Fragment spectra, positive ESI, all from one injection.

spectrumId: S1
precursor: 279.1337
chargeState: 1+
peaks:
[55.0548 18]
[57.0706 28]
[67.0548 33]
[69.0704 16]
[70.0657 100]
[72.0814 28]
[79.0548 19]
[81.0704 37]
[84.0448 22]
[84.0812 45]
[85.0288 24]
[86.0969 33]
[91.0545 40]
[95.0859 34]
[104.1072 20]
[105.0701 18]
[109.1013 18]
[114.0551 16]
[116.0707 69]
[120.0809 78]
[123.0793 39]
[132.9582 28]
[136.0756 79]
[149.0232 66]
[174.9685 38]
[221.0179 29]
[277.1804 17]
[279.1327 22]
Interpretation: [M+H]+ of C14H18N2O4; a weak lead is tyrosyl-proline, NC(Cc1ccc(O)cc1)C(=O)N1CCCC1C(=O)O or something close to it. (p = 0.60). RT 1.0 min.
Fragment ions: 55.0548 = C4H7+; 57.0706 = C4H9+; 67.0548 = C5H7+; 69.0704 = C5H9+; 70.0657 = C4H8N+; 72.0814 = C4H10N+; 79.0548 = C6H7+; 81.0704 = C6H9+; 84.0448 = C4H6NO+; 84.0812 = C5H10N+; 85.0288 = C4H5O2+; 86.0969 = C5H12N+; 91.0545 = C7H7+; 95.0859 = C7H11+; 104.1072 = C5H14NO+; 105.0701 = C8H9+; 109.1013 = C8H13+; 114.0551 = C5H8NO2+; 116.0707 = C5H10NO2+; 120.0809 = C8H10N+; 136.0756 = C8H10NO+; 149.0232 = C8H5O3+; 279.1327 = precursor
Ranked candidates for C14H18N2O4 [M+H]+: tyrosyl-proline, NC(Cc1ccc(O)cc1)C(=O)N1CCCC1C(=O)O 0.47; other 0.53

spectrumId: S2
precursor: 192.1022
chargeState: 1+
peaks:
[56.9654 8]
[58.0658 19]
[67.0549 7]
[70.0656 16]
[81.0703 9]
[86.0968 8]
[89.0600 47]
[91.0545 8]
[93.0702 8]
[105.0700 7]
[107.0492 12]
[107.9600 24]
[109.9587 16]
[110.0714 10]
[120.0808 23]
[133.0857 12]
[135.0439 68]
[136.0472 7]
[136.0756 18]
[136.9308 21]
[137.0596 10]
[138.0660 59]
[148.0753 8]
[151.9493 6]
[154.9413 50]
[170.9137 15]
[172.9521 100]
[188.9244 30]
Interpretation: Ion formula probably C11H14NO2+. Much of the strong signal is not assigned to this ion. RT 0.8 min.

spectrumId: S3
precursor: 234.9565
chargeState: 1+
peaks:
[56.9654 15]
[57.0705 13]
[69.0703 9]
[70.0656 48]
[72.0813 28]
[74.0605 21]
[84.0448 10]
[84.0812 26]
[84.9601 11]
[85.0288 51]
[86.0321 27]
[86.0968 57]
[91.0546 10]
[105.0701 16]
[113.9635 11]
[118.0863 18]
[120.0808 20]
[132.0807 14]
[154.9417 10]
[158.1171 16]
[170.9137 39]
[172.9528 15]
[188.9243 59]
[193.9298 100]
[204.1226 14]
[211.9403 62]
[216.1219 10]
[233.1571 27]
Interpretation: Likely inorganic or metal-containing ion. This scan alone may not settle the call. (p = 0.78). RT 0.8 min.

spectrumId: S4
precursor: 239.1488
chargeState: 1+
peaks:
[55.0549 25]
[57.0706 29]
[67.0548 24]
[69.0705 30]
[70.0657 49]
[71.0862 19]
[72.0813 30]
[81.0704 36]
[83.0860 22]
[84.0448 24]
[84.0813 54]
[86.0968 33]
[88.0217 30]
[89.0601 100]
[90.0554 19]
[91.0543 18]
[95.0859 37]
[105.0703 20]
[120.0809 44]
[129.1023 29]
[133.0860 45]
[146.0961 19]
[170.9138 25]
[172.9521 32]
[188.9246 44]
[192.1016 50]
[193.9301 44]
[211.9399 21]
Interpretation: Fragments with one fitting formula: 120.0809 C8H10N+, 105.0703 C8H9+, 90.0554 C3H8NO2+, 89.0601 C4H9O2+, 86.0968 C5H12N+, 84.0813 C5H10N+, 84.0448 C4H6NO+, 83.0860 C6H11+, 81.0704 C6H9+, 72.0813 C4H10N+, 71.0862 C5H11+, 70.0657 C4H8N+, 69.0705 C5H9+, 67.0548 C5H7+, 57.0706 C4H9+, 55.0549 C4H7+. Commonly read as 120.0809 (phenylalanine immonium), 89.0601 (polyethylene glycol unit), 86.0968 (leucine or isoleucine immonium), though other structures fit. Formula: undetermined. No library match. RT 1.0 min.

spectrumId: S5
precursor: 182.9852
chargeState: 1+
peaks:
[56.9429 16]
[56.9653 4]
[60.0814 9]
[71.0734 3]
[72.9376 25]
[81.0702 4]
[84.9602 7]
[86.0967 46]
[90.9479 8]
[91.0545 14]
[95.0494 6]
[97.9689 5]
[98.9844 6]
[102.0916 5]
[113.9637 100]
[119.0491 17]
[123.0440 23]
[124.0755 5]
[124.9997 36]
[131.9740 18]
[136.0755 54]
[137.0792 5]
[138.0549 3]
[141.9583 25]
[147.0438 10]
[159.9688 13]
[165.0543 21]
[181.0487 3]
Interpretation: Probably not a sample metabolite as such: iron adduct ion, FeC5H7N2O2+. (p = 0.93). RT 0.8 min.

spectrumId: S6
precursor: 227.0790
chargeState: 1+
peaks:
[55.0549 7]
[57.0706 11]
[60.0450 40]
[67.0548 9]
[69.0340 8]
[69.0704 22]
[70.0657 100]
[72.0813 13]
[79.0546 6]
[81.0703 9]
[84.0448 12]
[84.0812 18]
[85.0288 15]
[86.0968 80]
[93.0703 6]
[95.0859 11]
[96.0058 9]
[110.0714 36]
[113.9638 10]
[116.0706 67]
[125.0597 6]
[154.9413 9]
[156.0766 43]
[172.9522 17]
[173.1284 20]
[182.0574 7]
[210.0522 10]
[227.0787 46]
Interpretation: Tentatively Tryptophan, NC(Cc1c[nH]c2ccccc12)C(=O)O (C11H12N2O2, [M+Na]+). Another ion of the same compound would help confirm this. (p = 0.52). RT 0.9 min.
Fragment ions: 55.0549 = C4H7+; 57.0706 = C4H9+; 60.0450 = C2H6NO+; 67.0548 = C5H7+; 69.0340 = C4H5O+; 69.0704 = C5H9+; 70.0657 = C4H8N+; 79.0546 = C6H7+; 81.0703 = C6H9+; 84.0448 = C4H6NO+; 84.0812 = C5H10N+; 85.0288 = C4H5O2+; 93.0703 = C7H9+; 95.0859 = C7H11+; 96.0058 = C2H3NNaO2+; 116.0706 = C5H10NO2+; 125.0597 = C7H9O2+; 182.0574 = C10H9NNaO+; 210.0522 = C11H9NNaO2+; 227.0787 = precursor

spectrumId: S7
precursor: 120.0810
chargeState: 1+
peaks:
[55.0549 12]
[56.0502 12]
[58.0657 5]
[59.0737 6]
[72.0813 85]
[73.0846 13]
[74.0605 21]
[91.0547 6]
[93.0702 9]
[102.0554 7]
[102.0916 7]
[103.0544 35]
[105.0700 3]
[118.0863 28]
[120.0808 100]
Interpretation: Ion formula C8H10N+; adduct and structure open. Possibly formed in the source. RT 0.8 min.

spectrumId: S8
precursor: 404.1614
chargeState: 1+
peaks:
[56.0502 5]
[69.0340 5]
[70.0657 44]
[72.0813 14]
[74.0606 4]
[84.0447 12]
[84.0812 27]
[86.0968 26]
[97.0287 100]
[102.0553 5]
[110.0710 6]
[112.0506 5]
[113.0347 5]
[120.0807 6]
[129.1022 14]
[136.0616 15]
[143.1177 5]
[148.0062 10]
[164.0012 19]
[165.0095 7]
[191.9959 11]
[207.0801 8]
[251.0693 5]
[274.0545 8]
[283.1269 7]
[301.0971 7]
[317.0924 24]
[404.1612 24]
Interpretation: Fragments with one fitting formula: 120.0807 C8H10N+, 110.0710 C5H8N3+, 97.0287 C5H5O2+, 86.0968 C5H12N+, 84.0812 C5H10N+, 84.0447 C4H6NO+, 72.0813 C4H10N+, 70.0657 C4H8N+. Commonly read as 86.0968 (leucine or isoleucine immonium), 84.0812 (lysine or pipecolate immonium), 70.0657 (proline immonium), though other structures fit. Formula: undetermined. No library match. RT 0.8 min.

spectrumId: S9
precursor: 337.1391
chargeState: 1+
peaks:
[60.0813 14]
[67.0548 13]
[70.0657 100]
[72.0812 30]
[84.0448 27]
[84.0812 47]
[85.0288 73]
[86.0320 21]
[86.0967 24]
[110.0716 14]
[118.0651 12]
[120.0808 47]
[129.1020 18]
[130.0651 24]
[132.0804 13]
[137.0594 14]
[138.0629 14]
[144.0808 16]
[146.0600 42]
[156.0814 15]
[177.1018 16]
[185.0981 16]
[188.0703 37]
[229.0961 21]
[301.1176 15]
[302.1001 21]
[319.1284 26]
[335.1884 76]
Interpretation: Ion formula probably C16H21N2O6+. (p = 0.55). RT 1.0 min.
Fragment ions: 60.0813 = C3H10N+; 67.0548 = C5H7+; 70.0657 = C4H8N+; 72.0812 = C4H10N+; 84.0448 = C4H6NO+; 84.0812 = C5H10N+; 85.0288 = C4H5O2+; 86.0967 = C5H12N+; 118.0651 = C8H8N+; 120.0808 = C8H10N+; 129.1020 = C6H13N2O+; 130.0651 = C9H8N+; 132.0804 = C9H10N+; 137.0594 = C8H9O2+; 144.0808 = C10H10N+; 146.0600 = C9H8NO+; 156.0814 = C11H10N+; 177.1018 = C10H13N2O+; 188.0703 = C11H10NO2+; 229.0961 = C13H13N2O2+; 301.1176 = C16H17N2O4+; 319.1284 = C16H19N2O5+

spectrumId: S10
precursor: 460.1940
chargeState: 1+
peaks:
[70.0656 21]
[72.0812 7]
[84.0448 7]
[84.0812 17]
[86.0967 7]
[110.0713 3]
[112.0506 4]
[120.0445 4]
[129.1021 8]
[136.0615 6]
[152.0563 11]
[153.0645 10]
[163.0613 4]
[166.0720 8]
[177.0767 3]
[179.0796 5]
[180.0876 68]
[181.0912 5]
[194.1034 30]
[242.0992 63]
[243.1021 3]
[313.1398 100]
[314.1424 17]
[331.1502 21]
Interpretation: Likely 5-methyltetrahydrofolic acid, CN1c2c(nc(N)[nH]c2=O)NCC1CNc1ccc(C(=O)NC(CCC(=O)O)C(=O)O)cc1 (C20H25N7O6, [M+H]+). Likely class: Pteridines and derivatives. (p = 0.74). RT 0.8 min.
Fragment ions: 70.0656 = C4H8N+; 72.0812 = C4H10N+; 84.0448 = C4H6NO+; 84.0812 = C5H10N+; 86.0967 = C5H12N+; 120.0445 = C7H6NO+; 129.1021 = C6H13N2O+; 242.0992 = C7H12N7O3+; 331.1502 = C15H19N6O3+
Ranked candidates for C20H25N7O6 [M+H]+: 5-methyltetrahydrofolic acid, CN1c2c(nc(N)[nH]c2=O)NCC1CNc1ccc(C(=O)NC(CCC(=O)O)C(=O)O)cc1 0.74; Nc1nc2c(c(=O)[nH]1)NC(CCNc1ccc(C(=O)NC(CCC(=O)O)C(=O)O)cc1)CN2 0.06; NC1NC(=O)C2=C(NCC3CN(c4ccc(C(=O)NC(CCC(=O)O)C(=O)O)cc4)CN23)N1 0.06; Cn1c(N)nc(=O)c2c1NCC(CNc1ccc(C(=O)NC(CCC(=O)O)C(=O)O)cc1)N2 0.04; other 0.10

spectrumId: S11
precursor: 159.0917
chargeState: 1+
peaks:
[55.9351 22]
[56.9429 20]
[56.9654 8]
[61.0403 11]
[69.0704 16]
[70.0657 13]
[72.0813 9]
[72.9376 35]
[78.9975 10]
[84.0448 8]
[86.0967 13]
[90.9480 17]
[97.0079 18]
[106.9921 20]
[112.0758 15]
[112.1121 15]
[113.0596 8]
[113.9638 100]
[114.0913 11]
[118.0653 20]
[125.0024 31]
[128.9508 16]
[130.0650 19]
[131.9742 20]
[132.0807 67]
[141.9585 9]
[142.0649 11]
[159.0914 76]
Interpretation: Ion formula probably C10H11N2+. This scan alone may not settle the call. Much of the strong signal is not assigned to this ion. RT 0.9 min.

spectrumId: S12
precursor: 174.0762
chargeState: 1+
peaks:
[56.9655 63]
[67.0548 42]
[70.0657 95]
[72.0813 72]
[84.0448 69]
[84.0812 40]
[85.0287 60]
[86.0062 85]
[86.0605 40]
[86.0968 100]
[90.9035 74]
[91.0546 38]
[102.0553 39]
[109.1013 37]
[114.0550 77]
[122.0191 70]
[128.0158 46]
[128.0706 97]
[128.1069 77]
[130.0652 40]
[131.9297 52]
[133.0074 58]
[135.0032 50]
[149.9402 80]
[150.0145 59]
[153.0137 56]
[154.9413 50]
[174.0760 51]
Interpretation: Ion formula C7H12NO4+; adduct and structure open. This scan alone may not settle the call. RT 0.8 min.

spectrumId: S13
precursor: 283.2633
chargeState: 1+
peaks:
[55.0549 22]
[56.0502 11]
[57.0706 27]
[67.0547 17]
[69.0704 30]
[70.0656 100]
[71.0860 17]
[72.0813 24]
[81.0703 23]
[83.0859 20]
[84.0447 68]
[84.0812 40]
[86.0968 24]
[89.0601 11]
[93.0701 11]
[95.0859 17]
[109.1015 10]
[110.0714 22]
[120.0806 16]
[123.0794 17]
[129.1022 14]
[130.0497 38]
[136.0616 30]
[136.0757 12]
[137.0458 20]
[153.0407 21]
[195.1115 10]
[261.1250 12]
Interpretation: Fragments with one fitting formula: 109.1015 C8H13+, 95.0859 C7H11+, 89.0601 C4H9O2+, 83.0859 C6H11+, 81.0703 C6H9+, 72.0813 C4H10N+, 71.0860 C5H11+, 70.0656 C4H8N+, 69.0704 C5H9+, 67.0547 C5H7+, 57.0706 C4H9+, 56.0502 C3H6N+, 55.0549 C4H7+. Commonly read as 70.0656 (proline immonium), though other structures fit. Formula: undetermined. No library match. RT 0.9 min.

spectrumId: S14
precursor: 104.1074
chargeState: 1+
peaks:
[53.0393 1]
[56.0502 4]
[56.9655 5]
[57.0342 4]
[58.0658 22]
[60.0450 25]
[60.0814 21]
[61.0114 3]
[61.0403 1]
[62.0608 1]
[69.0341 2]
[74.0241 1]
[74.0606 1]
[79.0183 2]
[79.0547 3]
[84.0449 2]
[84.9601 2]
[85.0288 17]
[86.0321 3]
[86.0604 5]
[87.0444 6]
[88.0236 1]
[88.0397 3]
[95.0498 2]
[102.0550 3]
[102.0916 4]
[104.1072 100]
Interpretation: Ion formula probably C5H14NO+. (p = 0.83). RT 1.0 min.
Fragment ions: 53.0393 = C4H5+; 56.0502 = C3H6N+; 57.0342 = C3H5O+; 58.0658 = C3H8N+; 60.0450 = C2H6NO+; 60.0814 = C3H10N+; 62.0608 = C2H8NO+; 74.0606 = C3H8NO+; 104.1072 = precursor

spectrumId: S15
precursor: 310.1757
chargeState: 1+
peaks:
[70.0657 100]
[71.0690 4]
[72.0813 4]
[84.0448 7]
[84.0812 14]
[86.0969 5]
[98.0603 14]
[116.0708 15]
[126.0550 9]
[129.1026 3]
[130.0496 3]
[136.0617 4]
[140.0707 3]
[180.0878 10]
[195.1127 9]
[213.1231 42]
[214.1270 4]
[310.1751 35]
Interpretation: [M+H]+ of C15H23N3O4; a weak lead is Pro-Pro-Pro, O=C(O)C1CCCN1C(=O)C1CCCN1C(=O)C1CCCN1 or something close to it. Likely class: Polypeptides. (p = 0.70). RT 0.9 min.
Fragment ions: 70.0657 = C4H8N+; 84.0448 = C4H6NO+; 84.0812 = C5H10N+; 86.0969 = C5H12N+; 98.0603 = C5H8NO+; 116.0708 = C5H10NO2+; 126.0550 = C6H8NO2+; 195.1127 = C10H15N2O2+; 213.1231 = C10H17N2O3+; 310.1751 = precursor
Ranked candidates for C15H23N3O4 [M+H]+: Pro-Pro-Pro, O=C(O)C1CCCN1C(=O)C1CCCN1C(=O)C1CCCN1 0.70; other 0.30

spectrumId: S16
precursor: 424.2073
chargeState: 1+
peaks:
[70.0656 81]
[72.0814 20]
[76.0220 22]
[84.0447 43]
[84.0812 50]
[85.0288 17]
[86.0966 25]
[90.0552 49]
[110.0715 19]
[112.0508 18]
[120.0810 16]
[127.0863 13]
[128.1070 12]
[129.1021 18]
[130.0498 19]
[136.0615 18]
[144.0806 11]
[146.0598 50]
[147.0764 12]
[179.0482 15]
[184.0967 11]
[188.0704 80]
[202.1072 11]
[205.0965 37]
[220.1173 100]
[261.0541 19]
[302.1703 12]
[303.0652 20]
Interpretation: Fragments with one fitting formula: 147.0764 C5H11N2O3+, 144.0806 C10H10N+, 130.0498 C5H8NO3+, 120.0810 C8H10N+, 90.0552 C3H8NO2+, 86.0966 C5H12N+, 85.0288 C4H5O2+, 84.0812 C5H10N+, 84.0447 C4H6NO+, 72.0814 C4H10N+, 70.0656 C4H8N+. Commonly read as 120.0810 (phenylalanine immonium), 86.0966 (leucine or isoleucine immonium), 84.0812 (lysine or pipecolate immonium), though other structures fit. Candidate ion formulas, none certain: C20H30N3O7+ 0.21. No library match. RT 1.0 min.

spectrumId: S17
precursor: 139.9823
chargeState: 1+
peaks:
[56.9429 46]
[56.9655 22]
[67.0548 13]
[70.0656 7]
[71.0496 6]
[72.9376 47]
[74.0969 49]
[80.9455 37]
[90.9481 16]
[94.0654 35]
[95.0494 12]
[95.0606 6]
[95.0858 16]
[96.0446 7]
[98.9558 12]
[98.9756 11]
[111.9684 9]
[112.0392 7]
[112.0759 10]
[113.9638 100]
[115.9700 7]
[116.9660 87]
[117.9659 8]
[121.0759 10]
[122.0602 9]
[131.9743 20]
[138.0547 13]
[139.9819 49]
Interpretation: Likely inorganic or metal-containing ion. (p = 0.80). RT 0.9 min.

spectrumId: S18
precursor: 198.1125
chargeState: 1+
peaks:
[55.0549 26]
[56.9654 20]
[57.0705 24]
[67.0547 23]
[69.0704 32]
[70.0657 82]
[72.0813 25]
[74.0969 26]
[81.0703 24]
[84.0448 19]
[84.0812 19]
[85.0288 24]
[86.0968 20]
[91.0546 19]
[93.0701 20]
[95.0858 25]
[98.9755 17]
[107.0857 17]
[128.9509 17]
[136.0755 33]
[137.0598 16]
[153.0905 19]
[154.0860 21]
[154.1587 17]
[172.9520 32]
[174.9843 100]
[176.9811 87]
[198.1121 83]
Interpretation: Ion formula C10H16NO3+; adduct and structure open. (p = 0.92). RT 0.9 min.
Fragment ions: 55.0549 = C4H7+; 57.0705 = C4H9+; 67.0547 = C5H7+; 69.0704 = C5H9+; 70.0657 = C4H8N+; 72.0813 = C4H10N+; 74.0969 = C4H12N+; 81.0703 = C6H9+; 84.0448 = C4H6NO+; 84.0812 = C5H10N+; 85.0288 = C4H5O2+; 86.0968 = C5H12N+; 91.0546 = C7H7+; 93.0701 = C7H9+; 95.0858 = C7H11+; 107.0857 = C8H11+; 136.0755 = C8H10NO+; 137.0598 = C8H9O2+; 153.0905 = C9H13O2+; 154.0860 = C8H12NO2+; 198.1121 = precursor
Ranked candidates for C10H12O3 [M+NH4]+: Coniferyl alcohol, COc1cc(C=CCO)ccc1O 0.11; other 0.89

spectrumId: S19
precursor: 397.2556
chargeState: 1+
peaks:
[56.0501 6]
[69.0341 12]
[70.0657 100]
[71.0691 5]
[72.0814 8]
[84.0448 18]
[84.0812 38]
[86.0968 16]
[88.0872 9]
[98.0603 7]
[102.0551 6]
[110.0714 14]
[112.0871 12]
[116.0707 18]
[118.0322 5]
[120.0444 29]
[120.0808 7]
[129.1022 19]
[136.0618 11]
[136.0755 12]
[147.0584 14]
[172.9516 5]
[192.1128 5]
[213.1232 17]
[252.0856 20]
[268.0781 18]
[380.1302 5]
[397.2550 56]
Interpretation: Ion formula probably C18H33N6O4+. This spectrum alone may not be enough to confirm it. (p = 0.63). RT 0.8 min.
Fragment ions: 56.0501 = C3H6N+; 69.0341 = C4H5O+; 70.0657 = C4H8N+; 72.0814 = C4H10N+; 84.0448 = C4H6NO+; 84.0812 = C5H10N+; 86.0968 = C5H12N+; 88.0872 = C3H10N3+; 98.0603 = C5H8NO+; 102.0551 = C4H8NO2+; 110.0714 = C5H8N3+; 112.0871 = C5H10N3+; 116.0707 = C5H10NO2+; 120.0444 = C7H6NO+; 120.0808 = C8H10N+; 129.1022 = C6H13N2O+; 136.0618 = C5H6N5+; 136.0755 = C8H10NO+; 192.1128 = C10H14N3O+; 213.1232 = C10H17N2O3+; 252.0856 = C10H12N4O4+•; 397.2550 = precursor

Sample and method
Sample origin: Mus musculus
Mass spectrometer: Q Exactive Plus
Sample metadata: treatment: infected, carnitine; strain: C3H/HeJ; health: acute Chagas disease; time: 17 days after infection; method: C8 column, positive mode, Q Exactive Plus; material: liver
Study: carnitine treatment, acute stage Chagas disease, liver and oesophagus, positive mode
Tags: Chagas disease, treatment, carnitine, benznidazole, liver, oesophagus
